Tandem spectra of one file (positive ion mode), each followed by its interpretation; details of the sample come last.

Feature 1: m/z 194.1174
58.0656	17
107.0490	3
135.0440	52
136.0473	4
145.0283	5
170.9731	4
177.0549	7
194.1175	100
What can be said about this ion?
[M]+ of C11H16NO2; best candidate, uncertain: (4-carboxyphenyl)methyl-trimethylazanium, C[N+](C)(C)Cc1ccc(C(=O)O)cc1. tR 13 s.
Possible structures for C11H16NO2 [M]+ (probability): (4-carboxyphenyl)methyl-trimethylazanium, C[N+](C)(C)Cc1ccc(C(=O)O)cc1 (0.54); (3-carboxyphenyl)methyl-trimethylazanium, C[N+](C)(C)Cc1cccc(C(=O)O)c1 (0.06); not listed (0.40)
Assigned peaks: 194.1175 = precursor; 135.0440 = C8H7O2+ (C3H9N lost); 107.0490 = C7H7O+ (C4H9NO lost); 58.0656 = C3H8N+

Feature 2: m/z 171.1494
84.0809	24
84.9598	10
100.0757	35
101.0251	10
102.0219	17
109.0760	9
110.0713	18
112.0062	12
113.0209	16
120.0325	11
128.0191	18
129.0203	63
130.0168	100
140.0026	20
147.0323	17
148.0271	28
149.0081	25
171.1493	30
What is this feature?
Tentative composition C9H19N2O+. A better scan would help confirm this. Much of the strong signal is not assigned to this ion. tR 14 s.

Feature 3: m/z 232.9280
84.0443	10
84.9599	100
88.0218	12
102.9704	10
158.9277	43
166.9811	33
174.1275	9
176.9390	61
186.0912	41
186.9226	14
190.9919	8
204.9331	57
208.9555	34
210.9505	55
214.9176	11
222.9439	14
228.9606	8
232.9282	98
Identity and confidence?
Reads as inorganic or metal-containing ion. tR 12 s.

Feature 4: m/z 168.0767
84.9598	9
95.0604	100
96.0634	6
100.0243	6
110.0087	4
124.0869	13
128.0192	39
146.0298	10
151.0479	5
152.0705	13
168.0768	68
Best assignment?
Likely Spinacine, O=C(O)C1Cc2[nH]cnc2CN1 (C7H9N3O2, [M+H]+). tR 15 s.
Possible structures for C7H9N3O2 [M+H]+ (probability): Spinacine, O=C(O)C1Cc2[nH]cnc2CN1 (0.83); not listed (0.17)
Assigned peaks: 168.0768 = precursor; 124.0869 = C6H10N3+ (CO2 lost); 95.0604 = C5H7N2+ (C2H3NO2 lost)

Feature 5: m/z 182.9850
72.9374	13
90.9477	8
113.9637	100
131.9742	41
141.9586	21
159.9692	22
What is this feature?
Reads as inorganic or metal-containing ion. tR 5 s.

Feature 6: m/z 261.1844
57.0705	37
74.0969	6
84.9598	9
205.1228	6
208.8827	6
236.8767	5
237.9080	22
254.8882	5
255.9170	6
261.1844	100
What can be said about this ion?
Tentative composition C17H25O2+. tR 2 s.

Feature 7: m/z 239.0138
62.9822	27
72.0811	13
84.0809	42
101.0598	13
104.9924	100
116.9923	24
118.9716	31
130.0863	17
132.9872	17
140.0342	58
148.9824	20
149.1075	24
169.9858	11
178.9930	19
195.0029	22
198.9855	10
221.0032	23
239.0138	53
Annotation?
Losses from the precursor: H2O to 221.0032, C2H4O2 to 178.9930, C6H8O6 to 62.9822. Small ions: 140.0342 C6H6NO3+. No formula scored well. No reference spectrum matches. tR 16 s.

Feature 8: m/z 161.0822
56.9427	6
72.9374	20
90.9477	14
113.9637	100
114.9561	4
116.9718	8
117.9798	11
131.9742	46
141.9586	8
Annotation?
Reads as inorganic or metal-containing ion. tR 2 s.

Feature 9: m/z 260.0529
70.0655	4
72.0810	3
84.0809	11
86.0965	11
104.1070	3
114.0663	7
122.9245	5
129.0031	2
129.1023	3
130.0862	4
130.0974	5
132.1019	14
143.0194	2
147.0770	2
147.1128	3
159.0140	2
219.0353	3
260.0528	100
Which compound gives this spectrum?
[M+K]+ of C8H15NO6; a weak lead is N-acetylglucosamine, CC(=O)NC1C(O)OC(CO)C(O)C1O or something close to it. Another ion of the same compound would help confirm this. tR 17 s.
Assigned peaks: 260.0528 = precursor; 132.1019 = C6H14NO2+; 130.0862 = C6H12NO2+; 104.1070 = C5H14NO+; 86.0965 = C5H12N+; 84.0809 = C5H10N+; 72.0810 = C4H10N+; 70.0655 = C4H8N+

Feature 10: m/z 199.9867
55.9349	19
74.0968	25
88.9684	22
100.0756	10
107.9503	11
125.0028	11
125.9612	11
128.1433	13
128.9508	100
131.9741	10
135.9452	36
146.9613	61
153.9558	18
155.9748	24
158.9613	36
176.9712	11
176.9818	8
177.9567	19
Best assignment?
Reads as inorganic or metal-containing ion. tR 6 s.

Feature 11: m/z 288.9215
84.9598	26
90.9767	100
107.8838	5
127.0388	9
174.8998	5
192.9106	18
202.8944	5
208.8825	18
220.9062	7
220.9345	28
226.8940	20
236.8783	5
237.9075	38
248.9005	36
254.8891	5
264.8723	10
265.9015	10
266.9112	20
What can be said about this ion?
Reads as inorganic or metal-containing ion. tR 5 s.

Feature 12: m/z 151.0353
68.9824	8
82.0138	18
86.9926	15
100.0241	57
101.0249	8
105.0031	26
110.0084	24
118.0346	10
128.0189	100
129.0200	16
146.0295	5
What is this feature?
Likely magnesium adduct ion: MgC5H7N2O2+. tR 14 s.

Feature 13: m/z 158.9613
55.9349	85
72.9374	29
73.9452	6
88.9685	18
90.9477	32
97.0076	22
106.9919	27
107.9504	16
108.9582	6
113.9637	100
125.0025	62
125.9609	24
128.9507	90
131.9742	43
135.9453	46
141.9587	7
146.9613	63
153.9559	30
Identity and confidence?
Reads as inorganic or metal-containing ion. tR 5 s.

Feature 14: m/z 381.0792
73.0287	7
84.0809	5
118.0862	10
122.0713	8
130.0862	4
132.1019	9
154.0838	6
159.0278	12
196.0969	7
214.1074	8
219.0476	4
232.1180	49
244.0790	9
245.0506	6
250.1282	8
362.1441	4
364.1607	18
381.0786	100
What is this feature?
Small ions: 118.0862 C5H12NO2+, 84.0809 C5H10N+, 73.0287 C3H5O2+. No formula scored well. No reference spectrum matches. tR 17 s.

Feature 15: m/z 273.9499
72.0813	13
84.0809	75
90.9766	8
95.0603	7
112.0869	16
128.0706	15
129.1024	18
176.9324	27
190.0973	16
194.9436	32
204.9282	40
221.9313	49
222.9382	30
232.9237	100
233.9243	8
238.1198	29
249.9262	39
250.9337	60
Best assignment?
Reads as inorganic or metal-containing ion. A better scan would help confirm this. tR 13 s.

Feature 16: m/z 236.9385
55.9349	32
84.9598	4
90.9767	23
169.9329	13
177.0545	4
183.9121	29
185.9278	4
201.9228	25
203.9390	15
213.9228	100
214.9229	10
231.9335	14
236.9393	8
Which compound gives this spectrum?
Reads as inorganic or metal-containing ion. tR 4 s.

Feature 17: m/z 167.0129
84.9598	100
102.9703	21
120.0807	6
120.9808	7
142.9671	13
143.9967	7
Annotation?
Likely calcium adduct ion: CaC5H7N2O2+. tR 5 s.

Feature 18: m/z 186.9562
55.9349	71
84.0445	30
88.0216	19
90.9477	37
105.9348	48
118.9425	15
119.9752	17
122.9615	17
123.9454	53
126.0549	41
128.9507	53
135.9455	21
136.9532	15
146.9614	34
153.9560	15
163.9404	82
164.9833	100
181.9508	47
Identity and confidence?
Reads as inorganic or metal-containing ion. tR 6 s.

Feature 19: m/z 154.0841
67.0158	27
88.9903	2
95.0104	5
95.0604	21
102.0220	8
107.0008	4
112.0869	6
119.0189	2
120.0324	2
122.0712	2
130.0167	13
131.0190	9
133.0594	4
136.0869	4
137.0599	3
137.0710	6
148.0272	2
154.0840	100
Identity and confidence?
Tentative composition C6H13NNaO2+. The call may need more than this one scan. tR 16 s.

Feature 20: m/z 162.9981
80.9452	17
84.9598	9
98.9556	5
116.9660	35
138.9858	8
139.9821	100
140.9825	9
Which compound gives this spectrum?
Reads as inorganic or metal-containing ion. tR 5 s.

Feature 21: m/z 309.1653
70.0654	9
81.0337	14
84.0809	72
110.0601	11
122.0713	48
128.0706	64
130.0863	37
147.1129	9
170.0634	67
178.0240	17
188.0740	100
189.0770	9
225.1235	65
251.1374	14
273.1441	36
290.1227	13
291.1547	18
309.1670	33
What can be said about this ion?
The ion is C12H25N2O7+. Class: Carboxylic acids and derivatives. A better scan would help confirm this. tR 15 s.
Assigned peaks: 309.1670 = precursor; 291.1547 = C12H23N2O6+ (H2O lost); 273.1441 = C12H21N2O5+ (2 H2O lost); 225.1235 = C11H17N2O3+ (CH8O4 lost); 147.1129 = C6H15N2O2+; 130.0863 = C6H12NO2+; 128.0706 = C6H10NO2+; 110.0601 = C6H8NO+; 84.0809 = C5H10N+; 81.0337 = C5H5O+; 70.0654 = C4H8N+

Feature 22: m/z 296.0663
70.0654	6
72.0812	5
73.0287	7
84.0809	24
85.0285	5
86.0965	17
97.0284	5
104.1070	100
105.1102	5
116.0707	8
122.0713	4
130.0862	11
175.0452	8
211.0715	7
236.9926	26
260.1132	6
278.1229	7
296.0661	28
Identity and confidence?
Likely Glycero-3-phosphocholine, C[N+](C)(C)CCOP(=O)([O-])OCC(O)CO (C8H20NO6P, [M+K]+). Class: Glycerophospholipids. tR 17 s.
Possible structures for C8H20NO6P [M+K]+ (probability): Glycero-3-phosphocholine, C[N+](C)(C)CCOP(=O)([O-])OCC(O)CO (0.86); not listed (0.14)
Assigned peaks: 296.0661 = precursor; 236.9926 = C5H11KO6P+ (*CCOP(=O)([O-])OCC(O)CO); 130.0862 = C6H12NO2+; 116.0707 = C5H10NO2+; 104.1070 = C5H14NO+ choline; 97.0284 = C5H5O2+; 86.0965 = C5H12N+; 85.0285 = C4H5O2+; 84.0809 = C5H10N+; 73.0287 = C3H5O2+; 72.0812 = C4H10N+; 70.0654 = C4H8N+

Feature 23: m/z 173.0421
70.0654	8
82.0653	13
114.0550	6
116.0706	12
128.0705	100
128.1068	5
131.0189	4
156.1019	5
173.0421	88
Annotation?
No formula scored well. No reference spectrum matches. tR 17 s.

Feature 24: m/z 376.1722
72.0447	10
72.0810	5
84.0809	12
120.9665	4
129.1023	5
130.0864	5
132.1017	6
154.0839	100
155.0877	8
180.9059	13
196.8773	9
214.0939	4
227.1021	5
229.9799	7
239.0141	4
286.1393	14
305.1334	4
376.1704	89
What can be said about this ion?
Tentative composition C15H26N3O8+. A better scan would help confirm this. tR 16 s.

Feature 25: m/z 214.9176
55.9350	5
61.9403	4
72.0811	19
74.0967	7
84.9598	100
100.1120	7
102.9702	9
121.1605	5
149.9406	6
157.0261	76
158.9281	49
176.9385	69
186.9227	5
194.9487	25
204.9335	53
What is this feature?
Reads as inorganic or metal-containing ion. tR 9 s.

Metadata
Organism or sample type: Mus musculus
Instrument: Q Exactive
Study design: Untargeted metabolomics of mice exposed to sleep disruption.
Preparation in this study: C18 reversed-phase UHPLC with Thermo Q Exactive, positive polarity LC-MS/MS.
Treatment: sleep disruption (group not specified)
Strain: C57BL/6N
Method: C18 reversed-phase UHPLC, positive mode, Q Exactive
Dataset: ONR MouseStudy
Accession: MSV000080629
